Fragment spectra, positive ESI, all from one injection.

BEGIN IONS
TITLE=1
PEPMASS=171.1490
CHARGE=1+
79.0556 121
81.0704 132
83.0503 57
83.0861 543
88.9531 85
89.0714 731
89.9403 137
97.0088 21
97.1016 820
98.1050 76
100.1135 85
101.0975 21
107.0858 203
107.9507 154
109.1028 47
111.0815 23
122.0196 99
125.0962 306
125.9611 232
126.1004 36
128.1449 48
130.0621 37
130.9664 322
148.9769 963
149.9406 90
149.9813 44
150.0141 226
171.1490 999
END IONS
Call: Ion formula probably C9H19N2O+. (p = 0.69). RT 171 s.
Possible structures for C9H18N2O [M+H]+ (probability): 1-Cyclohexyl-3-ethylurea, CCNC(=O)NC1CCCCC1: 0.23; other: 0.77
Peaks: m/z 81.0704 C6H9+ loss of C3H10N2O; m/z 83.0861 C6H11+ loss of C3H8N2O; m/z 89.0714 C3H9N2O+ loss of C6H10; m/z 97.1016 C7H13+ loss of C2H6N2O; m/z 107.0858 C8H11+ loss of CH8N2O; m/z 125.0962 C8H13O+ loss of CH6N2; m/z 171.1490 C9H19N2O+ (precursor)

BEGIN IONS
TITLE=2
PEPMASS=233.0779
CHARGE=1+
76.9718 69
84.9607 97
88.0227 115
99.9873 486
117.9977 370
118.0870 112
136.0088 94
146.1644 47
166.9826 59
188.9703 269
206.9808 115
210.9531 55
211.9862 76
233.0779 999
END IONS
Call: The ion is C11H14NaO4+. Another ion of the same compound would help confirm this. Much of the strong signal is not assigned to this ion. RT 177 s.

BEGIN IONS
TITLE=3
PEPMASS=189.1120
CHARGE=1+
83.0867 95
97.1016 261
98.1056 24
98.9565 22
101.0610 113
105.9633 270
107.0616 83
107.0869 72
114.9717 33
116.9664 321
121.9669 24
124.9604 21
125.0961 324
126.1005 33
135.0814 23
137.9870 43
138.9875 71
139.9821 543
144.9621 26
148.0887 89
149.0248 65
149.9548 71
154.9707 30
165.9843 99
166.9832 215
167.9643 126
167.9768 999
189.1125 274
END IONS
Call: Ion formula probably C9H17O4+. Much of the strong signal is not assigned to this ion. RT 171 s.

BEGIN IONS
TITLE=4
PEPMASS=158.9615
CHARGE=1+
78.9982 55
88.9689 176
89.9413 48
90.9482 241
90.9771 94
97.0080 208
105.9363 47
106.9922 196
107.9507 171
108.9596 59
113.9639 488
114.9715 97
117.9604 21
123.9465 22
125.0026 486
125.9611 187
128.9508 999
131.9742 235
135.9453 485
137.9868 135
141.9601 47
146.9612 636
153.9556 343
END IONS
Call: Likely inorganic or metal-containing ion. (p = 0.80). RT 173 s.

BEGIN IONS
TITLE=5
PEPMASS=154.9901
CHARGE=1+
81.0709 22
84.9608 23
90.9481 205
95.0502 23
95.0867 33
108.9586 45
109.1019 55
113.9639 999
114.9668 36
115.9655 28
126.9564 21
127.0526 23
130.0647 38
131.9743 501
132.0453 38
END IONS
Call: Probably not a sample metabolite as such: iron adduct ion, FeC4H7N2O+. (p = 0.92). RT 169 s.

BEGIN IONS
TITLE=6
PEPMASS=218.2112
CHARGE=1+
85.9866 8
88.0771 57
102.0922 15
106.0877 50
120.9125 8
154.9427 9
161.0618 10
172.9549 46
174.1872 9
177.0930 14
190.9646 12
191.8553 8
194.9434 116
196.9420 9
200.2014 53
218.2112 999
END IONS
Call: The ion is C12H28NO2+. RT 172 s.

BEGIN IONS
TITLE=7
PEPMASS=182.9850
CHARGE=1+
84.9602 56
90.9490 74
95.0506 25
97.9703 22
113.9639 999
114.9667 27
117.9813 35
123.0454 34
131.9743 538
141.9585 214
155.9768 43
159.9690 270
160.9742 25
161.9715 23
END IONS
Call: Likely inorganic or metal-containing ion. (p = 0.80). RT 208 s.

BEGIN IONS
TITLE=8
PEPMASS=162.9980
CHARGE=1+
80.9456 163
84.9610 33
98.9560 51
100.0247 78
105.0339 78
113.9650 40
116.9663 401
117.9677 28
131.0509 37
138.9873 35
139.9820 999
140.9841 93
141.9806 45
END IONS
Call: Likely inorganic or metal-containing ion. (p = 0.80). RT 209 s.

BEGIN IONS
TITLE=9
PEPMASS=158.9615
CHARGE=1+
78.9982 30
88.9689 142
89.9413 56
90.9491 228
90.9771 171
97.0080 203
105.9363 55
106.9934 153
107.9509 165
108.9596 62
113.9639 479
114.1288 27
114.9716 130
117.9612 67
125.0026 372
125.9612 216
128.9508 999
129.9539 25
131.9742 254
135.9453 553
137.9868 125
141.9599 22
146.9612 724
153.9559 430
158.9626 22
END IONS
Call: Likely inorganic or metal-containing ion. (p = 0.80). RT 201 s.

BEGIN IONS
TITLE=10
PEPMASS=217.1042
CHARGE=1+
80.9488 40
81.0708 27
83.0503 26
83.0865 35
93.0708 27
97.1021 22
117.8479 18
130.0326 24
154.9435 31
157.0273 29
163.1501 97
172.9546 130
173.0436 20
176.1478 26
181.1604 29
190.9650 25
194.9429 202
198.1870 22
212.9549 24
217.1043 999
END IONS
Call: Likely inorganic or metal-containing ion. A better scan would help confirm this. (p = 0.78). RT 209 s.

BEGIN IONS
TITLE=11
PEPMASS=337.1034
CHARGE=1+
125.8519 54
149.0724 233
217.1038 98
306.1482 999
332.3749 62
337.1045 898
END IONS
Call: Ion formula probably C18H18NaO5+. Another ion of the same compound would help confirm this. Much of the strong signal is not assigned to this ion. RT 187 s.

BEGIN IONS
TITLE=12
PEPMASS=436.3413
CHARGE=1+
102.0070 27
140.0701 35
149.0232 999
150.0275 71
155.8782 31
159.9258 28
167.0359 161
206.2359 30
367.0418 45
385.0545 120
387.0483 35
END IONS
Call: Ion formula probably C26H46NO4+. A better scan would help confirm this. (p = 0.89). RT 195 s.
Possible structures for C26H42O4 [M+NH4]+ (probability): Dinonyl phthalate, CCCCCCCCCOC(=O)c1ccccc1C(=O)OCCCCCCCCC: 0.16; 2-octadecoxycarbonylbenzoic acid, CCCCCCCCCCCCCCCCCCOC(=O)c1ccccc1C(=O)O: 0.07; Octyl decyl phthalate, CCCCCCCCCCOC(=O)c1ccccc1C(=O)OCCCCCCCC: 0.05; 2-(11-methylheptadecoxycarbonyl)benzoic acid, CCCCCCC(C)CCCCCCCCCCOC(=O)c1ccccc1C(=O)O: 0.03; Di(2,6-dimethyl-4-heptyl) phthalate, CC(C)CC(CC(C)C)OC(=O)c1ccccc1C(=O)OC(CC(C)C)CC(C)C: 0.03; other: 0.66
Peaks: m/z 149.0232 C8H5O3+

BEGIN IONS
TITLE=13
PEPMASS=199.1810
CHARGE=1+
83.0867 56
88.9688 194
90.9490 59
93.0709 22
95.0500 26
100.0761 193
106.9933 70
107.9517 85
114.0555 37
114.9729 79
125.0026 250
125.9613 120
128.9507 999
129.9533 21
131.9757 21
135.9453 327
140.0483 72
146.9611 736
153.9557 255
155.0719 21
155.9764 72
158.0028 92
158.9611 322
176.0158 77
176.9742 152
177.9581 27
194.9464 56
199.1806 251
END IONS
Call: Ion formula probably C11H23N2O+. This spectrum alone may not be enough to confirm it. Much of the strong signal is not assigned to this ion. RT 179 s.

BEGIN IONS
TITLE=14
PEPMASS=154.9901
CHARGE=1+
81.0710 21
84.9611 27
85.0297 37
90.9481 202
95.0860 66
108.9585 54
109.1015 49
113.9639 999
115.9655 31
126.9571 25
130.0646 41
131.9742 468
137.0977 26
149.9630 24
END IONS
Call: Probably not a sample metabolite as such: iron adduct ion, FeC4H7N2O+. (p = 0.92). RT 209 s.

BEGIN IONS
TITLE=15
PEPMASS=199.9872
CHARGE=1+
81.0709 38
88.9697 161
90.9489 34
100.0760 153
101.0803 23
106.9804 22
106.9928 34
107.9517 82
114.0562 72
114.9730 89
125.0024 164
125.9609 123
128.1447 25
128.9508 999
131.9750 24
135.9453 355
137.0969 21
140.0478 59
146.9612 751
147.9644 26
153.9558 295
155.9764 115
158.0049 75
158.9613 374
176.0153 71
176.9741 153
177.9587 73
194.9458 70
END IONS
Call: Likely inorganic or metal-containing ion. (p = 0.80). RT 188 s.

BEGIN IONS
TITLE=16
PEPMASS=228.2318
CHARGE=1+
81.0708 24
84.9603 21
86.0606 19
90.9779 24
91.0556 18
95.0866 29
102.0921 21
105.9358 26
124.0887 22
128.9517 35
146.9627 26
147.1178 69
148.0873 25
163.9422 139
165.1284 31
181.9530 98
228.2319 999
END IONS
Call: The ion is C14H30NO+. A better scan would help confirm this. RT 211 s.

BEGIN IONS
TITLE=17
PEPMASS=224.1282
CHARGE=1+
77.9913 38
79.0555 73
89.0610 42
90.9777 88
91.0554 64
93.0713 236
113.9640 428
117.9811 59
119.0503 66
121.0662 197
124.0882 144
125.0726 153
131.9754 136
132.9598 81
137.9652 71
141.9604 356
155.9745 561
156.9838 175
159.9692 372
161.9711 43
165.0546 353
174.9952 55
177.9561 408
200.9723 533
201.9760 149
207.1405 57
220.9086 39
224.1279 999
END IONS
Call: Ion formula probably C12H18NO3+. A better scan would help confirm this. Much of the strong signal is not assigned to this ion. RT 172 s.

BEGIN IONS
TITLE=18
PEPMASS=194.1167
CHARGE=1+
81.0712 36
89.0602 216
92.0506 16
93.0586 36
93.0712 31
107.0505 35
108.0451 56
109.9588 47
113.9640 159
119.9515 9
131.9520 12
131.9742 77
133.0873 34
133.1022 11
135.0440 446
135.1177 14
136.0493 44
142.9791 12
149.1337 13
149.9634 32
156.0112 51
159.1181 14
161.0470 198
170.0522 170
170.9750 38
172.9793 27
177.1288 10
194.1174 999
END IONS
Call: The ion is C11H16NO2+. A better scan would help confirm this. (p = 0.92). RT 193 s.
Peaks: m/z 108.0451 C6H6NO+ loss of C5H10O; m/z 135.0440 C8H7O2+ loss of C3H9N; m/z 194.1174 C11H16NO2+ (precursor)

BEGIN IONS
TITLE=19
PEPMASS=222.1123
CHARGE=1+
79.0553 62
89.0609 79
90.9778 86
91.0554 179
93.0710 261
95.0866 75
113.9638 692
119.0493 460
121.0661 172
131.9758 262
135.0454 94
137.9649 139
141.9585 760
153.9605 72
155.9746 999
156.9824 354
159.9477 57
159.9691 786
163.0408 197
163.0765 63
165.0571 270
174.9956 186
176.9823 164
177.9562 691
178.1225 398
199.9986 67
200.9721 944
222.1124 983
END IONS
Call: The ion is C12H16NO3+. A better scan would help confirm this. Much of the strong signal is not assigned to this ion. RT 207 s.

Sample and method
MS platform: Orbitrap (Q-Exactive)
Preparation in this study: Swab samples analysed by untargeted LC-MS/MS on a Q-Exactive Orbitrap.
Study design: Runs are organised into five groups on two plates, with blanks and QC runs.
Run type: pooled QC
Repository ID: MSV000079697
